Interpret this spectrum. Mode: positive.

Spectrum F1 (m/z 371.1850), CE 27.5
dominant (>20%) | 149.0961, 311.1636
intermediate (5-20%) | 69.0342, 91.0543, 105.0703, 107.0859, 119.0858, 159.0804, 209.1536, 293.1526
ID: Losses from the precursor: C2H4O2 to 311.1636. Ranked ion formulas (unconfirmed): C22H27O5+, score 0.86. Under C22H27O5+: assigned ions: 311.1636 C20H23O3+, 209.1536 C13H21O2+, 159.0804 C11H11O+, 149.0961 C10H13O+, 119.0858 C9H11+, 107.0859 C8H11+, 105.0703 C8H9+, 91.0543 C7H7+, 69.0342 C4H5O+. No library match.

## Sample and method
Species named by the depositors: Vernicia fordii
MS platform: Q Exactive
Data set: Reference metabolome of Vernicia fordii, several tissues, redundant spectra removed
